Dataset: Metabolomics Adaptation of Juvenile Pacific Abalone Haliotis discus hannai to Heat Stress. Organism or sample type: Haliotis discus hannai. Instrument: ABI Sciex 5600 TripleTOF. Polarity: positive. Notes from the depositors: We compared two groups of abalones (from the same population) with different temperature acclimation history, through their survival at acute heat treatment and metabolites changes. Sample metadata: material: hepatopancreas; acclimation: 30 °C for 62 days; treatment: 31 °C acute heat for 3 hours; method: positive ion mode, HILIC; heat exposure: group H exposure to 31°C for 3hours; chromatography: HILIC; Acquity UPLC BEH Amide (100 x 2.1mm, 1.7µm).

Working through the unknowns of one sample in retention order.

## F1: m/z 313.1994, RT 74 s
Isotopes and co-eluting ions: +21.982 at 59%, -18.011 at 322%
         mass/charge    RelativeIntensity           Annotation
             137.060                  100            C8H9O2+
             111.044                   14            C6H7O2+
             198.156                   10
             203.184                   10
              69.070                    7              C5H9+
             107.089                    7
             133.103                    7            C10H13+
             149.094                    7
             157.100                    7
             165.096                    7
             175.111                    7
             226.147                    7
              57.073                    5
              81.073                    5
              83.087                    5             C6H11+
              91.059                    5
              95.091                    5
             100.116                    5
             109.105                    5
             135.119                    5            C10H15+
             138.064                    5
             151.114                    5           C10H15O+
             163.119                    5
             170.157                    5
             188.069                    5
             213.163                    5
             231.168                    5
             249.184                    5
-> Best ion formula, uncertain: C17H29O5+. (p = 0.59)

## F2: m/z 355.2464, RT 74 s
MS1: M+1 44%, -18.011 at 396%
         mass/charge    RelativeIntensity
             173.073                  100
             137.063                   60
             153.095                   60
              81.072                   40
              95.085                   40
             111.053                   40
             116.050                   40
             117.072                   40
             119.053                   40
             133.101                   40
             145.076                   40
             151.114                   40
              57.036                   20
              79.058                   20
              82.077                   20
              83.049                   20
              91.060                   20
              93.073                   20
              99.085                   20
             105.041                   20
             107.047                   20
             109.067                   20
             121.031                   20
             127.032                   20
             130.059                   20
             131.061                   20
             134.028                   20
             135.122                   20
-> Best ion formula, uncertain: C20H35O5+. The call may need more than this one scan. Much of the strong signal is not assigned to this ion.

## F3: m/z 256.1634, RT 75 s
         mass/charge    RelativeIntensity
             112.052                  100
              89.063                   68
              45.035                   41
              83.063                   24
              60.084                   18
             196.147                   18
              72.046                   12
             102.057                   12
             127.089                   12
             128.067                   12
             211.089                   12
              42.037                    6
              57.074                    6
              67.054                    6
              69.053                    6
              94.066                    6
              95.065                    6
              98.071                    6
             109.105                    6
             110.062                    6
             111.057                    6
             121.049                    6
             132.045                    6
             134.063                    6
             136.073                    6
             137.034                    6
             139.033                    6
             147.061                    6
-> Best ion formula, uncertain: C12H22N3O3+. Another ion of the same compound would help confirm this.

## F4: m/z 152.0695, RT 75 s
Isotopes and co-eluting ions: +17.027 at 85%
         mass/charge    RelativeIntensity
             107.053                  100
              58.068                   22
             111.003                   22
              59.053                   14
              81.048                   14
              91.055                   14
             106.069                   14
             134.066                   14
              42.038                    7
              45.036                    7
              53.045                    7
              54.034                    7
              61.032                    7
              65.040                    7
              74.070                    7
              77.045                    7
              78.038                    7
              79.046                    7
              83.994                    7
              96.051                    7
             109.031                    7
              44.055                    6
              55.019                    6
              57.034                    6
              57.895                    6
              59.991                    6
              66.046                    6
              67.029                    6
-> Best ion formula, uncertain: C8H10NO2+. Much of the strong signal is not assigned to this ion.

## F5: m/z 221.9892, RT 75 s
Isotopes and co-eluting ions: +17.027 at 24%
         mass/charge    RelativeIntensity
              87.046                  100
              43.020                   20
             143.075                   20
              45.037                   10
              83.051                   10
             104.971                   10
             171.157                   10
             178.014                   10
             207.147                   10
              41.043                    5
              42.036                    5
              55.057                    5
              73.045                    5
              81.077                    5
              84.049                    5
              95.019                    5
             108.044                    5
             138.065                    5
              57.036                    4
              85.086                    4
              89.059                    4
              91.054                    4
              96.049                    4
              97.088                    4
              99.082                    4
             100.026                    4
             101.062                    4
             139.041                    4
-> Unassigned.

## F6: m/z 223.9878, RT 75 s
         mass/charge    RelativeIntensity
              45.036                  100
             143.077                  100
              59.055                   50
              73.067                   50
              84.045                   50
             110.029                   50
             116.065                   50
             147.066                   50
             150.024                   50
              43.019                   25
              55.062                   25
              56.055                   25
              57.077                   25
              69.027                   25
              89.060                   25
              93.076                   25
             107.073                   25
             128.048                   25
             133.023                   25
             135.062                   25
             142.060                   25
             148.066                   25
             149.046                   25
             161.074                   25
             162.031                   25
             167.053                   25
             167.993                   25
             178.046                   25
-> Fragments with one fitting formula: 84.045 C4H6NO+, 43.019 C2H3O+. Possible markers: 84.045 (glutamate or glutamine fragment).

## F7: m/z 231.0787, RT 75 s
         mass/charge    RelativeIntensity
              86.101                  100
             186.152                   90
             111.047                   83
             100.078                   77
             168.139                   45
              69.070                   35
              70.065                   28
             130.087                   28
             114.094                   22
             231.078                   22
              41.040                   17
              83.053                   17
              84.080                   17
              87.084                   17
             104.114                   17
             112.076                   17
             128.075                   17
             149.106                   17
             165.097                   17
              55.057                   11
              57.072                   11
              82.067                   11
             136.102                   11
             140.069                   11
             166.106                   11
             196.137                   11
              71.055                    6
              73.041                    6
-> Fragments with one fitting formula: 84.080 C5H10N+, 82.067 C5H8N+, 73.041 C2H5N2O+, 70.065 C4H8N+, 69.070 C5H9+, 41.040 C3H5+. Possible markers: 84.080 (lysine or pipecolate immonium), 70.065 (proline immonium).

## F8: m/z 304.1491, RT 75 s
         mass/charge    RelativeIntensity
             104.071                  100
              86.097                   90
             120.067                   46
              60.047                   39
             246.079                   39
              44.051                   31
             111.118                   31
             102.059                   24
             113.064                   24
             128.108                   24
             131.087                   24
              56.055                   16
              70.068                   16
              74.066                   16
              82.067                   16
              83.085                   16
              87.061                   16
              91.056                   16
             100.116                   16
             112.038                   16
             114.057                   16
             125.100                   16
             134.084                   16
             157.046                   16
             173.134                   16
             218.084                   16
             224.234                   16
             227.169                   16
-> Formula candidates: C12H22N3O6+ 0.13. Fragments with one fitting formula: 131.087 C10H11+, 120.067 C4H10NO3+, 111.118 C8H15+, 104.071 C4H10NO2+, 86.097 C5H12N+, 83.085 C6H11+, 82.067 C5H8N+, 44.051 C2H6N+. Possible markers: 86.097 (leucine or isoleucine immonium).
